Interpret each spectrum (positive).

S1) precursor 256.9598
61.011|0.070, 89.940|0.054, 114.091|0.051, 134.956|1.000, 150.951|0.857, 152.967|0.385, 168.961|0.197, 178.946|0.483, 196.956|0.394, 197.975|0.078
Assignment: Likely inorganic or metal-containing ion. Confidence 0.80. Retention time: 1.5 min.

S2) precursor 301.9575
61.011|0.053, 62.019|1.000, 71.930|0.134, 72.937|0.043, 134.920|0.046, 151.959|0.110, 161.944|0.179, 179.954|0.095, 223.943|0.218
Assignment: Likely inorganic or metal-containing ion. Confidence 0.80. Retention time: 1.4 min.

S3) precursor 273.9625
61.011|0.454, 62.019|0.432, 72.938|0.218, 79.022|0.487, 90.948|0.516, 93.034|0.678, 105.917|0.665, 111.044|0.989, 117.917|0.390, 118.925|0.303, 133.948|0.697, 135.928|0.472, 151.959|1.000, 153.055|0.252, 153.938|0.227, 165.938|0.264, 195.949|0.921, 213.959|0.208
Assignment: Likely inorganic or metal-containing ion. Confidence 0.80. Retention time: 1.4 min.

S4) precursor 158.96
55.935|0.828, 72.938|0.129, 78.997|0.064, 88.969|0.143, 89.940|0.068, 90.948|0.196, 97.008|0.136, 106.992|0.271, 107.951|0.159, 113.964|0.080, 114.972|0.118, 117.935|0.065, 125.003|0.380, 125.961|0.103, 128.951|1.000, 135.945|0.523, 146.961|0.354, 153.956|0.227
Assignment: Likely inorganic or metal-containing ion. Confidence 0.80. Retention time: 1.4 min.

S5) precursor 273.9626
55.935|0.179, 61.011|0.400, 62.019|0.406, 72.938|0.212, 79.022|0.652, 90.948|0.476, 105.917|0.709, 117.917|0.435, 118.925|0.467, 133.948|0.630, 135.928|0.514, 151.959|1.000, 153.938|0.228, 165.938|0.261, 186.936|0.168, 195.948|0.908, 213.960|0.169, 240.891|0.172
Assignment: Likely inorganic or metal-containing ion. Confidence 0.80. Retention time: 1.5 min.

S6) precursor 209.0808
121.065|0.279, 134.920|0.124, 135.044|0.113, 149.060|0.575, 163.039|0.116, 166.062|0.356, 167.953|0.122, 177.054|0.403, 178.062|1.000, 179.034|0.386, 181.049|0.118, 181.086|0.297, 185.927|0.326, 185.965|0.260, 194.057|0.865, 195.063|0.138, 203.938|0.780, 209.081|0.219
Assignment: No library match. Formula: undetermined. Retention time: 1.5 min.

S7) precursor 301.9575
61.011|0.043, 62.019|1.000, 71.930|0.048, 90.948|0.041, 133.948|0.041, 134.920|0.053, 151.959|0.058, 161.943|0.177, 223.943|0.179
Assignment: Likely inorganic or metal-containing ion. Confidence 0.80. Retention time: 1.5 min.

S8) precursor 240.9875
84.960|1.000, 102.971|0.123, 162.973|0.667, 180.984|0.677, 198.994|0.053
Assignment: Likely inorganic or metal-containing ion. Confidence 0.80. Retention time: 1.5 min.

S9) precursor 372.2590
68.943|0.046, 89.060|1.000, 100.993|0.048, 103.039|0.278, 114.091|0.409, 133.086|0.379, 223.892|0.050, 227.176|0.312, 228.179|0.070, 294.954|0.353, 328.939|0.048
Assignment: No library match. Formula: undetermined. Fragments with one fitting formula: 103.039 C4H7O3+, 89.060 C4H9O2+. Retention time: 1.4 min.

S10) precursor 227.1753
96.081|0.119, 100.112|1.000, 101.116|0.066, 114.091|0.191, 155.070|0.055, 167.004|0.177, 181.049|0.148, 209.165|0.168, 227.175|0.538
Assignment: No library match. Formula: undetermined. Fragments with one fitting formula: 100.112 C6H14N+, 96.081 C6H10N+. Retention time: 1.4 min.

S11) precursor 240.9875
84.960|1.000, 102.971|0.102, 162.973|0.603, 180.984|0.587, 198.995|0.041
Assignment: Likely inorganic or metal-containing ion. Confidence 0.80. Retention time: 1.4 min.

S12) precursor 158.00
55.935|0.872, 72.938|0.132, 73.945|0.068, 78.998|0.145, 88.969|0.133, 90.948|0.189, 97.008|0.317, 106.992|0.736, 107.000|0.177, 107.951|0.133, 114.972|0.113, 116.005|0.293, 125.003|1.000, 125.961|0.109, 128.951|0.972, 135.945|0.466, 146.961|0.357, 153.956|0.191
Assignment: Likely inorganic or metal-containing ion. Confidence 0.80. Retention time: 1.4 min.

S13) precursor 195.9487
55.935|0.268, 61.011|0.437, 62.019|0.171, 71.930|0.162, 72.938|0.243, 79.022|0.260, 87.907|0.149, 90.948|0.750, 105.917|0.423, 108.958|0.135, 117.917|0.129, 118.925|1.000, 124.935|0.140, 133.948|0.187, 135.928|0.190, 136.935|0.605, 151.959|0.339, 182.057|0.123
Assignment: Likely inorganic or metal-containing ion. Confidence 0.80. Retention time: 1.5 min.

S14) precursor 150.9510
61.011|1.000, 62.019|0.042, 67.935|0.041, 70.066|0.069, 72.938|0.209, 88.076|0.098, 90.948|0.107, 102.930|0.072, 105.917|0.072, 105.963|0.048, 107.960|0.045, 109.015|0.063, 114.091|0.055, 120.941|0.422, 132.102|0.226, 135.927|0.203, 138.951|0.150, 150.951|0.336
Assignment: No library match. Formula: undetermined. Retention time: 1.5 min.

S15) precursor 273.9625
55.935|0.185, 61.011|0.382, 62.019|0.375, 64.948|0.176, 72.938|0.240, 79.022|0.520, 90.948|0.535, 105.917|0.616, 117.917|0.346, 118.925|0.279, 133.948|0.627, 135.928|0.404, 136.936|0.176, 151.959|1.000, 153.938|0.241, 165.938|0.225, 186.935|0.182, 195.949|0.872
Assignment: Likely inorganic or metal-containing ion. Confidence 0.80. Retention time: 1.4 min.

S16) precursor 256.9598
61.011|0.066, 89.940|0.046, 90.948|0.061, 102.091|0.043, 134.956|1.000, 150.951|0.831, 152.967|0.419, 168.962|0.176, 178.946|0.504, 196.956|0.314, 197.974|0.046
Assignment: Likely inorganic or metal-containing ion. Confidence 0.80. Retention time: 1.4 min.

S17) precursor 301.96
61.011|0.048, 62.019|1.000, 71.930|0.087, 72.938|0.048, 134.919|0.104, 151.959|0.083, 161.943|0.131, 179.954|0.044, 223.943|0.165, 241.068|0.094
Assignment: Likely inorganic or metal-containing ion. Confidence 0.80. Retention time: 1.4 min.

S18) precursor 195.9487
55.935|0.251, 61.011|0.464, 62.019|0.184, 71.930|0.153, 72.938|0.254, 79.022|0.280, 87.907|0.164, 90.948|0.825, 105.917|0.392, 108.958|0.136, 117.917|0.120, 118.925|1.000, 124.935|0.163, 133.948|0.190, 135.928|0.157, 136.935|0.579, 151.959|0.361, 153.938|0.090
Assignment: Likely inorganic or metal-containing ion. Confidence 0.80. Retention time: 1.4 min.

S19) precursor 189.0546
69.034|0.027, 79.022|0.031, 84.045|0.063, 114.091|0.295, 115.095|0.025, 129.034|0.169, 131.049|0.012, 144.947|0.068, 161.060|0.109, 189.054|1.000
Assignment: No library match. Formula: undetermined. Fragments with one fitting formula: 84.045 C4H6NO+, 69.034 C4H5O+. Retention time: 1.5 min.

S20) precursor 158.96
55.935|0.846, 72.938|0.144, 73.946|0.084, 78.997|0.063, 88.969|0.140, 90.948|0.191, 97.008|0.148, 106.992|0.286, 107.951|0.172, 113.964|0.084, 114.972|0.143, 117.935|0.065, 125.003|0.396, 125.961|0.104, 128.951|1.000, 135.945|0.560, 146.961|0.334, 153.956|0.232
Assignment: Likely inorganic or metal-containing ion. Confidence 0.80. Retention time: 1.5 min.

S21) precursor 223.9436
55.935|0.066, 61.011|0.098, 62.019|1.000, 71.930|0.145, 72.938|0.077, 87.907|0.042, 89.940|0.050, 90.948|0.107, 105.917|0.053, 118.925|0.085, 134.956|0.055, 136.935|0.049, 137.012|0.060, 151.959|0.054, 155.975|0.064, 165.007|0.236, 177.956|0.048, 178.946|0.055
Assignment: Likely inorganic or metal-containing ion. Confidence 0.80. Retention time: 1.4 min.

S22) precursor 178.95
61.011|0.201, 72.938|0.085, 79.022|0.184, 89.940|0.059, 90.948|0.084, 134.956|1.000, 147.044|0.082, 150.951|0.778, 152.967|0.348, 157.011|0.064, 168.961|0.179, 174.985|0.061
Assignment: Likely inorganic or metal-containing ion. Confidence 0.80. Retention time: 1.4 min.

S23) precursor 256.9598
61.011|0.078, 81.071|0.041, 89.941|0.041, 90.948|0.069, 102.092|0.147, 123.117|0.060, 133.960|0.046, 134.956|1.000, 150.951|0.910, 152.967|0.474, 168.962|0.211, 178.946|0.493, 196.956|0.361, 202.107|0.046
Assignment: Likely inorganic or metal-containing ion. Confidence 0.80. Retention time: 1.4 min.

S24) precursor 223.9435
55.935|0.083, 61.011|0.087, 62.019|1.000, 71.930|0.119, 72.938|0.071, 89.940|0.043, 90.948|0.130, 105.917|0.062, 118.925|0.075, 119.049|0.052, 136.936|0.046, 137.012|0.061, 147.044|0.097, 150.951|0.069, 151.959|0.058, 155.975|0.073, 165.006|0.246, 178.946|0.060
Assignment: Likely inorganic or metal-containing ion. Confidence 0.80. Retention time: 1.5 min.

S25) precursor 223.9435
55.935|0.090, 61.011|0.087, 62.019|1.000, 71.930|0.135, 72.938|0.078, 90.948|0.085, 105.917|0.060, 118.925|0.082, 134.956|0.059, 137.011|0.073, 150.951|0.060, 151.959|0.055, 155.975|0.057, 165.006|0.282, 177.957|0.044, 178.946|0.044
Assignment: Likely inorganic or metal-containing ion. Confidence 0.80. Retention time: 1.4 min.

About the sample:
Organism or sample type: Euphorbiaceae
Instrument: Q-Exactive Plus
Preparation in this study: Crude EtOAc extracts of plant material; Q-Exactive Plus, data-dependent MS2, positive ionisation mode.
Setting: New Caledonia
Extract: ethyl acetate
Method: Q-Exactive Plus, ddMS2, positive mode
Material: plant crude extract
Dataset: New Caledonian Euphorbiaceae part1
